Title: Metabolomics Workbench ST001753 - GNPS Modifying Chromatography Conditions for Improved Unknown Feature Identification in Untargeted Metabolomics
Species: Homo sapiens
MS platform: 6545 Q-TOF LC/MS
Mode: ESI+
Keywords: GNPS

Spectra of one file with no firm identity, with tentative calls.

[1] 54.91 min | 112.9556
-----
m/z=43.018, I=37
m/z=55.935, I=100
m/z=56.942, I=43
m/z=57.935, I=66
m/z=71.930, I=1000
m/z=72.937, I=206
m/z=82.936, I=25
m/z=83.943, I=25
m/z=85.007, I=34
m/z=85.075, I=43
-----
Reads as inorganic or metal-containing ion. Confidence 0.80.

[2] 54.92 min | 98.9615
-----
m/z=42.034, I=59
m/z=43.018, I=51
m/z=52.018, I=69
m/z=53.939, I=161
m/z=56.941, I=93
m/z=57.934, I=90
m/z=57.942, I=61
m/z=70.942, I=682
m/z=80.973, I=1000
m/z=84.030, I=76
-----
Reads as inorganic or metal-containing ion. Confidence 0.80.

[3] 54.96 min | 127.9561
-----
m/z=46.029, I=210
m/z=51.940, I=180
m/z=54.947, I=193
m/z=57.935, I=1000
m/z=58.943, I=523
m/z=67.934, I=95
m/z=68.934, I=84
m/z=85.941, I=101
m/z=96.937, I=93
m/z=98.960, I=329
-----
Reads as inorganic or metal-containing ion. Confidence 0.80.

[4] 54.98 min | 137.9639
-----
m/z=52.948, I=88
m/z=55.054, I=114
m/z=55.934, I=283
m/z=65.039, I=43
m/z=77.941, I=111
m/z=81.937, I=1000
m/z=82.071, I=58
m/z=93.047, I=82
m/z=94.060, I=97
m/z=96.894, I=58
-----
Reads as inorganic or metal-containing ion. Confidence 0.80.

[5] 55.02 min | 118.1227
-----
m/z=44.050, I=500 "C2H6N+ (C4H10O lost)"
m/z=45.034, I=154 "C2H5O+ (C4H11N lost)"
m/z=46.066, I=42 "C2H8N+ (C4H8O lost)"
m/z=58.066, I=861 "C3H8N+ (C3H8O lost)"
m/z=59.073, I=1000
m/z=72.081, I=381 "C4H10N+ (C2H6O lost)"
m/z=72.936, I=113
m/z=74.097, I=119 "C4H12N+ (C2H4O lost)"
m/z=100.112, I=199 "C6H14N+ (H2O lost)"
m/z=118.122, I=156 "precursor"
-----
Likely N,N-Diethylethanolamine, CCN(CC)CCO (C6H15NO, [M+H]+). Class: Organonitrogen compounds. Confidence 0.80.
Ranked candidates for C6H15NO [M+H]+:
  N,N-Diethylethanolamine, CCN(CC)CCO (80%)
  other (20%)

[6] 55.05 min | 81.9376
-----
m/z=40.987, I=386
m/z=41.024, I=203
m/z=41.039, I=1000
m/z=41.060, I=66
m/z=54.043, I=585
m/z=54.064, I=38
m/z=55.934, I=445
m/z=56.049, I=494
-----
Unassigned.

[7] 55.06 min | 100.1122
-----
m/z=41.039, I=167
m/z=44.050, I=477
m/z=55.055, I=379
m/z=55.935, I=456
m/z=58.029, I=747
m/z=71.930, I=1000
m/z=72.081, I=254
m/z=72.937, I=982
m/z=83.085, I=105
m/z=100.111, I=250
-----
Likely formula C6H13N ([M+H]+, ion C6H14N+). Much of the strong signal is not assigned to this ion.

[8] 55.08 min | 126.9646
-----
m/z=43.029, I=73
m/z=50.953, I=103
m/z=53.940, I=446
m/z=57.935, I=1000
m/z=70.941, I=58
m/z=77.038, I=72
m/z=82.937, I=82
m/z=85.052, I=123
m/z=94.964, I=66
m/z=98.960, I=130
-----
Reads as inorganic or metal-containing ion. Confidence 0.80.

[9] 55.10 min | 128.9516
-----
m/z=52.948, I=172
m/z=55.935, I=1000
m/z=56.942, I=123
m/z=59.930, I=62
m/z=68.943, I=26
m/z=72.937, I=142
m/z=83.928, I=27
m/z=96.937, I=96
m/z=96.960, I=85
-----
Reads as inorganic or metal-containing ion. Confidence 0.80.

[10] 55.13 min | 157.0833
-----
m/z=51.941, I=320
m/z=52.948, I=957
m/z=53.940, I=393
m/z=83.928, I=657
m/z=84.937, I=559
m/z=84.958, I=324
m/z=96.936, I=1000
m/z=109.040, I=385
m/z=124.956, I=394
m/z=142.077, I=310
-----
Unknown.

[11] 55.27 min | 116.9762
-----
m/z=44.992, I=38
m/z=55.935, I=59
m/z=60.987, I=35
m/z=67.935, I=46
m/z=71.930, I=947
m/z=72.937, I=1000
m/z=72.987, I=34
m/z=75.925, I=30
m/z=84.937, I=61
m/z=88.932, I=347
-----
Reads as inorganic or metal-containing ion. Confidence 0.80.

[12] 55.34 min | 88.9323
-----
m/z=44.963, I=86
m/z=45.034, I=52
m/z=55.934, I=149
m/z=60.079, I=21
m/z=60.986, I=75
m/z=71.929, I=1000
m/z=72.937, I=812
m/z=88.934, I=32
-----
Reads as inorganic or metal-containing ion. Confidence 0.80.

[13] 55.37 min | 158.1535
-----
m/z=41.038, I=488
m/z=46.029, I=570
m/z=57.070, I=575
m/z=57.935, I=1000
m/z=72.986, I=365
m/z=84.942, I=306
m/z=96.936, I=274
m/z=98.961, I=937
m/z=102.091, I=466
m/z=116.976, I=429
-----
Likely formula C9H19NO ([M+H]+, ion C9H20NO+). Much of the strong signal is not assigned to this ion.

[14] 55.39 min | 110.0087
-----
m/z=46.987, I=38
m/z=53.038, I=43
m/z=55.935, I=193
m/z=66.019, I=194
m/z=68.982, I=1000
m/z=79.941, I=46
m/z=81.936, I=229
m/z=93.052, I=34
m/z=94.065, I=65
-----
Reads as inorganic or metal-containing ion. Confidence 0.80.

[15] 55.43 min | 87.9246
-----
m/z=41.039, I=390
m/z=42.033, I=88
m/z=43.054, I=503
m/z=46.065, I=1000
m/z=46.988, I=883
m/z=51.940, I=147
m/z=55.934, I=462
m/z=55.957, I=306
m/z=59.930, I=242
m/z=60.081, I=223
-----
Neutral losses: CO to 59.930.
